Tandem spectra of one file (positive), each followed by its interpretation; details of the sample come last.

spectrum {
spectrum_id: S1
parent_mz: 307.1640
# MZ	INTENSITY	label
84.0808	0.33	C5H10N+
91.0542	0.04
98.0964	0.06	C6H12N+
114.1026	0.14
115.0865	0.04	C5H11N2O+ loss of C11H12O3
116.1069	0.03
117.0334	0.04	C8H5O+ loss of C8H18N2O3
119.0491	0.13	C8H7O+ loss of C8H16N2O3
130.0863	0.36	C6H12NO2+ loss of C10H11NO2
145.0284	0.32	C9H5O2+ loss of C7H18N2O2
147.0440	0.88	C9H7O2+ loss of C7H16N2O2
161.1285	0.91	C7H17N2O2+ loss of C9H6O2
177.0546	1.00	C10H9O3+ loss of C6H14N2O
247.1439	0.04
248.1279	0.04	C14H18NO3+ loss of C2H5NO
290.1492	0.09
}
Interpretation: Best ion formula, uncertain: C16H23N2O4+. A better scan would help confirm this. RT 7.9 min.

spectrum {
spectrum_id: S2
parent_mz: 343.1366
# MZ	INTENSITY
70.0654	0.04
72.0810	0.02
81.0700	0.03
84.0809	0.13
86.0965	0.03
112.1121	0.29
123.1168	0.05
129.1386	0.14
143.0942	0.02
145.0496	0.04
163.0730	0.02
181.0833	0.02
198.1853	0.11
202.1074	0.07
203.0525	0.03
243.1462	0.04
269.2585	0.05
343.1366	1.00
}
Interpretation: Fragments with one fitting formula: 129.1386 C7H17N2+, 123.1168 C9H15+, 112.1121 C7H14N+, 86.0965 C5H12N+, 84.0809 C5H10N+, 81.0700 C6H9+, 72.0810 C4H10N+, 70.0654 C4H8N+. Formula: undetermined. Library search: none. RT 7.8 min.

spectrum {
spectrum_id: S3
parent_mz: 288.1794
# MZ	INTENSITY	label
72.0810	0.11	C4H10N+
81.0699	0.05	C6H9+
84.0809	1.00	C5H10N+
86.0964	0.04
121.0648	0.04
123.1167	0.06	C9H15+ loss of C5H11NO5
144.1019	0.55	C7H14NO2+ loss of C7H12O3
145.0498	0.04
202.1075	0.05	C9H16NO4+ loss of C5H10O
270.2423	0.03
288.1798	0.48	C14H26NO5+ precursor
}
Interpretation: Best ion formula, uncertain: C14H26NO5+. A better scan would help confirm this. RT 7.8 min.

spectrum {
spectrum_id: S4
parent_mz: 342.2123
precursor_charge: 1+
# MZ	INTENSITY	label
70.0654	0.19
73.0649	0.23	C4H9O+
84.0810	0.25
89.0596	0.16	C4H9O2+
91.0540	0.06	C7H7+
97.0286	0.13	C5H5O2+
112.1120	0.27
113.1152	0.07
120.0805	0.26
121.0648	0.20	C8H9O+
129.1382	0.11
132.0807	0.08
135.1015	1.00	C6H15O3+
180.1026	0.22	C10H14NO2+ loss of C4H18O6
196.1695	0.07	C12H22NO+ loss of C2H10O7
306.1328	0.45
310.1995	0.06
324.1430	0.24
}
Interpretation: Best ion formula, uncertain: C14H32NO8+. The call may need more than this one scan. RT 7.6 min.

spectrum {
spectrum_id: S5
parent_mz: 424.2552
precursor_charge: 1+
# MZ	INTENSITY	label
72.0810	0.04
114.1026	0.14	C5H12N3+
118.0862	0.22	C5H12NO2+
131.1292	0.05	C5H15N4+
145.0284	0.15	C9H5O2+
177.0546	0.68	C10H9O3+
247.1440	0.03
290.1493	0.07	C15H20N3O3+ loss of C5H14N2O2
307.1758	1.00	C15H23N4O3+ loss of C5H11NO2
}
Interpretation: Best ion formula, uncertain: C20H34N5O5+. Another ion of the same compound would help confirm this. RT 7.7 min.

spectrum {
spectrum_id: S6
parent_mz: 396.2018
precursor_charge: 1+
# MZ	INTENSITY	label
84.0809	1.00	C5H10N+
91.0542	0.18	C7H7+
136.0757	0.07	C8H10NO+
144.1020	0.16	C7H14NO2+
237.1234	0.11
288.1440	0.03
396.2018	0.41	C20H30NO7+ precursor
}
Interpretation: Best ion formula, uncertain: C20H30NO7+. RT 7.9 min.

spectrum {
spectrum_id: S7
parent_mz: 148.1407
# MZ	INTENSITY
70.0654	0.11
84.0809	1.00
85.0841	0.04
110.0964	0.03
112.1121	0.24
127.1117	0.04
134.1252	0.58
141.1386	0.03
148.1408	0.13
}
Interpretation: Formula: undetermined. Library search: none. RT 7.6 min.

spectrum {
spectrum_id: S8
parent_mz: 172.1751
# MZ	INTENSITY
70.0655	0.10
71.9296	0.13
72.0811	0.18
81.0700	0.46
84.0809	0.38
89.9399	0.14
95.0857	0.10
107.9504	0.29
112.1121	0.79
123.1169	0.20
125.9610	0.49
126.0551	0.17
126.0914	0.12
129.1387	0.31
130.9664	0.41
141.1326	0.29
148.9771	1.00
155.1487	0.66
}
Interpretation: Losses from the precursor: NH3 to 155.1487, CH5N to 141.1326. Formula: undetermined. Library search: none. RT 7.7 min.

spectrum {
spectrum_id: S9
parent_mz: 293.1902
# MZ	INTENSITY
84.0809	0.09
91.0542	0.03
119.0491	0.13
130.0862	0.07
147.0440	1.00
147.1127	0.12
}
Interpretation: Fragments with one fitting formula: 147.1127 C6H15N2O2+, 130.0862 C6H12NO2+, 84.0809 C5H10N+. Formula: undetermined. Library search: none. RT 7.6 min.

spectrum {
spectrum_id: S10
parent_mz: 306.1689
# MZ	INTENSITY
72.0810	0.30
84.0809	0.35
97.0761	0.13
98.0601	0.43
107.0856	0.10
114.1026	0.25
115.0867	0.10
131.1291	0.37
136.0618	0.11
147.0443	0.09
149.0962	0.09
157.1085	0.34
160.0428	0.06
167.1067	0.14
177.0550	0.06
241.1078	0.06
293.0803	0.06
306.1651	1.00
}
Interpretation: Fragments with one fitting formula: 157.1085 C6H13N4O+, 149.0962 C10H13O+, 136.0618 C5H6N5+, 131.1291 C5H15N4+, 115.0867 C5H11N2O+, 114.1026 C5H12N3+, 107.0856 C8H11+, 98.0601 C5H8NO+, 97.0761 C5H9N2+, 84.0809 C5H10N+, 72.0810 C4H10N+. Formula: undetermined. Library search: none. RT 7.9 min.

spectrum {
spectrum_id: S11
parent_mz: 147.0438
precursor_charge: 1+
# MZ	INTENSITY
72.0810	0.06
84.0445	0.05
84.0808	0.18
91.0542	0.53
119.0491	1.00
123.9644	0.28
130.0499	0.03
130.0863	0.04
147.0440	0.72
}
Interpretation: Losses from the precursor: CO to 119.0491. Fragments with one fitting formula: 91.0542 C7H7+, 84.0808 C5H10N+, 72.0810 C4H10N+. Formula: undetermined. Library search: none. RT 7.7 min.

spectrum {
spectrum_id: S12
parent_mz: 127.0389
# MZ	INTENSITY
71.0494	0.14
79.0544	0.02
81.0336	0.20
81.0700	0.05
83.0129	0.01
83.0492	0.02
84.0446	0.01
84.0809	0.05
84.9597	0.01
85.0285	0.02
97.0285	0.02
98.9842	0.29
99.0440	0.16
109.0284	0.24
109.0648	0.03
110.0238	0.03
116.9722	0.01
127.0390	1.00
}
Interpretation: Losses from the precursor: H2O to 109.0284, CO to 99.0440, CH2O2 to 81.0336. Fragments with one fitting formula: 109.0284 C6H5O2+, 99.0440 C5H7O2+, 97.0285 C5H5O2+, 85.0285 C4H5O2+, 83.0492 C5H7O+, 81.0336 C5H5O+, 79.0544 C6H7+, 71.0494 C4H7O+. Formula: undetermined. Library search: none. RT 7.6 min.

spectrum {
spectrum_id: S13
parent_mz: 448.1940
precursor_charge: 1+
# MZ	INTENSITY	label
86.0965	0.04
111.0553	0.06	C5H7N2O+
120.0444	0.09	C7H6NO+
126.0661	0.04
132.0444	0.15	C8H6NO+
134.0599	0.06	C8H8NO+
151.0615	0.04	C6H7N4O+
202.0974	0.12	C11H12N3O+
216.1132	0.04	C12H14N3O+
230.0924	0.10	C12H12N3O2+
257.1030	0.04
259.1187	1.00
284.1139	0.06
301.1400	0.12
302.1240	0.43	C14H16N5O3+ loss of C5H10N2O3
319.1508	0.03
406.1719	0.18	C18H24N5O6+ loss of CH2N2
448.1941	0.97	C19H26N7O6+ precursor
}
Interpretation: Tentatively NC1=NC2NCC(CNc3ccc(C(=O)NC(CCC(=O)O)C(=O)O)cc3)NC2C(=O)N1 (C19H25N7O6, [M+H]+). RT 7.6 min.
Candidates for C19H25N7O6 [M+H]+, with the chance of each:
- NC1=NC2NCC(CNc3ccc(C(=O)NC(CCC(=O)O)C(=O)O)cc3)NC2C(=O)N1: 0.59
- other: 0.41

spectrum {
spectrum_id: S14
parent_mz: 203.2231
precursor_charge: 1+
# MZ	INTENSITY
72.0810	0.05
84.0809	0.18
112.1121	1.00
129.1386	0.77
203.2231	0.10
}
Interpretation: [M+H]+ of C10H26N4: Spermine, NCCCNCCCCNCCCN. Some main peaks are unassigned, so the spectrum may be mixed. RT 7.8 min.

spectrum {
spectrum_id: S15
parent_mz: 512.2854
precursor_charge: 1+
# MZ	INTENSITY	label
70.0655	0.06	C4H8N+
84.0809	1.00	C5H10N+
105.0699	0.11	C8H9+
109.0649	0.04
119.0856	0.15	C9H11+
126.0914	0.04	C7H12NO+
144.1020	0.12	C7H14NO2+
147.1168	0.19	C11H15+
207.1383	0.04
288.1436	0.05	C13H22NO6+
304.1381	0.06	C13H22NO7+
306.1542	0.22	C13H24NO7+
512.2856	0.57	C26H42NO9+ precursor
}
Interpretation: Best ion formula, uncertain: C26H42NO9+. RT 7.9 min.

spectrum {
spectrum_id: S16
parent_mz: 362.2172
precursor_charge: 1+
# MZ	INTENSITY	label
84.0809	1.00	C5H10N+
85.0285	0.03
144.1019	0.17	C7H14NO2+
253.0858	0.05
288.1434	0.04
299.0905	0.03
316.1180	0.04
362.2177	0.37	C17H32NO7+ precursor
}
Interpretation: Best ion formula, uncertain: C17H32NO7+. Another ion of the same compound would help confirm this. RT 7.7 min.

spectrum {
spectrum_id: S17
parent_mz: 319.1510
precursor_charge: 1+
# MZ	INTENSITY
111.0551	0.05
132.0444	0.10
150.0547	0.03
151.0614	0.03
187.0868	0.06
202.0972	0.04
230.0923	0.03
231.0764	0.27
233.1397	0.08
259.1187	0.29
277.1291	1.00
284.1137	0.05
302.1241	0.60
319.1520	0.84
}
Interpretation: Losses from the precursor: NH3 to 302.1241. Tentative formulas, best first: C13H23N2O7+, score 0.30. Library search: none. RT 7.7 min.

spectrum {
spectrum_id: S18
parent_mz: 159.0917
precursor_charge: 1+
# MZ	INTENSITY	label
72.9374	0.05
88.9685	0.03
90.9476	0.06
107.9505	0.03
115.0542	0.08	C9H7+ loss of CH4N2
117.0573	0.09
125.9609	0.04
128.9508	0.13
130.0651	0.21	C9H8N+ loss of CH3N
132.0807	0.92	C9H10N+ loss of HCN
135.9454	0.06
142.0651	0.16	C10H8N+ loss of NH3
146.9613	0.10
153.9560	0.05
159.0918	1.00	C10H11N2+ precursor
}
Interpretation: Likely formula C10H10N2 ([M+H]+, ion C10H11N2+). A better scan would help confirm this. RT 7.6 min.
Candidates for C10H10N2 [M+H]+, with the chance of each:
- 1,5-Naphthalenediamine, Nc1cccc2c(N)cccc12: 0.24
- other: 0.76

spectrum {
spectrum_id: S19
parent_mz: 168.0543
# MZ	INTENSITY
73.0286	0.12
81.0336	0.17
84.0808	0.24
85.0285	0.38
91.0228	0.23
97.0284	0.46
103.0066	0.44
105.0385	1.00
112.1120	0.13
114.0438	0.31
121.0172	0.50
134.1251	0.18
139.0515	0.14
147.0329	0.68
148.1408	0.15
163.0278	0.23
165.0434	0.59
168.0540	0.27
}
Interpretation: Fragments with one fitting formula: 97.0284 C5H5O2+, 73.0286 C3H5O2+. Formula: undetermined. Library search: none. RT 7.6 min.

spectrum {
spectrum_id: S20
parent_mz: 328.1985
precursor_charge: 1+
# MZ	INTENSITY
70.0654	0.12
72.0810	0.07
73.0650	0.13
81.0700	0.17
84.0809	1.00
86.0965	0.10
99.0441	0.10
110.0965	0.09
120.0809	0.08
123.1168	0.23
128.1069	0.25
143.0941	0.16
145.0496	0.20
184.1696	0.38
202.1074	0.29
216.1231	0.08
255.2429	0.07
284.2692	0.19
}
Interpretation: Fragments with one fitting formula: 128.1069 C7H14NO+, 123.1168 C9H15+, 120.0809 C8H10N+, 110.0965 C7H12N+, 99.0441 C5H7O2+, 86.0965 C5H12N+, 84.0809 C5H10N+, 81.0700 C6H9+, 73.0650 C4H9O+, 72.0810 C4H10N+, 70.0654 C4H8N+. Formula: undetermined. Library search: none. RT 7.9 min.

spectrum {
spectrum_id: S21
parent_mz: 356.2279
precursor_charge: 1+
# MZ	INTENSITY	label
72.0810	0.15
73.0651	0.65	C4H9O+
84.0809	0.39
85.0843	0.06
112.1120	1.00
113.1154	0.20
117.0911	0.09	C6H13O2+
129.1386	0.52
130.1423	0.09
131.1067	0.10	C7H15O2+
149.1173	0.61	C7H17O3+
153.1273	0.09	C10H17O+
184.1690	0.11	C11H22NO+ loss of C4H12O7
202.1073	0.05
210.1853	0.37	C13H24NO+ loss of C2H10O7
211.1889	0.16
281.2585	0.19
282.2600	0.11
}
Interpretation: Best ion formula, uncertain: C15H34NO8+. The call may need more than this one scan. RT 7.9 min.

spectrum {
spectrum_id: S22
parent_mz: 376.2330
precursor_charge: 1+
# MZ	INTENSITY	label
84.0809	1.00	C5H10N+
85.0285	0.04
136.0618	0.08
144.1020	0.23	C7H14NO2+
288.1442	0.03
376.2347	0.32	C18H34NO7+ precursor
}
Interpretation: Best ion formula, uncertain: C18H34NO7+. RT 7.9 min.

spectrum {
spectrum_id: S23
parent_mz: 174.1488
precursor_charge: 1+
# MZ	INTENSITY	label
79.0544	0.04	C6H7+ loss of C3H13NO2
81.0700	0.05	C6H9+ loss of C3H11NO2
93.0699	0.11	C7H9+ loss of C2H11NO2
95.0855	0.06	C7H11+ loss of C2H9NO2
97.0648	0.04	C6H9O+ loss of C3H11NO
97.1012	0.09	C7H13+ loss of C2H7NO2
121.1012	0.08	C9H13+ loss of 2 H2O + NH3
139.1116	0.05	C9H15O+ loss of H2O + NH3
156.1384	1.00	C9H18NO+ loss of H2O
174.1489	0.32	C9H20NO2+ precursor
}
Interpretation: Tentatively 9-aminononanoic acid, NCCCCCCCCC(=O)O (C9H19NO2, [M+H]+). RT 7.7 min.
Candidates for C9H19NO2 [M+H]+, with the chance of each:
- 9-aminononanoic acid, NCCCCCCCCC(=O)O: 0.65
- other: 0.35

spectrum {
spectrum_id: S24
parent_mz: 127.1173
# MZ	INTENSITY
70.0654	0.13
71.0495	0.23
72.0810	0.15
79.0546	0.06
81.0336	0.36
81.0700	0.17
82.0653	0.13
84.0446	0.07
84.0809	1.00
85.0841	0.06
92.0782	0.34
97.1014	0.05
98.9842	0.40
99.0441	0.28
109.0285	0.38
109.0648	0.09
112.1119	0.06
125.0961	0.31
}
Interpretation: Formula: undetermined. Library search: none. RT 7.7 min.

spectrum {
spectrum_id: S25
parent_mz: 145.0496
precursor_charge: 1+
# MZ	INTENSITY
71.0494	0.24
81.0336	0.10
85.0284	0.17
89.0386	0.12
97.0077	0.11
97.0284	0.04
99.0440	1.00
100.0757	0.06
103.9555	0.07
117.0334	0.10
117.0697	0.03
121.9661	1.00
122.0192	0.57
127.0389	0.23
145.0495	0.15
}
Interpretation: The ion is C6H9O4+. Some main peaks are unassigned, so the spectrum may be mixed. RT 7.8 min.

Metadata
Species: Solanum lycopersicum
Mass spectrometer: Q Exactive
Preparation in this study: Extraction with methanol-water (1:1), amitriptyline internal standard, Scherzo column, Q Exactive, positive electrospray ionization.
Sample: time: 48h; extract: methanol-water (1:1); material: Seedling; method: Scherzo column, positive ESI, Q Exactive
Dataset: Tomato Endophyte Positive Mode
MassIVE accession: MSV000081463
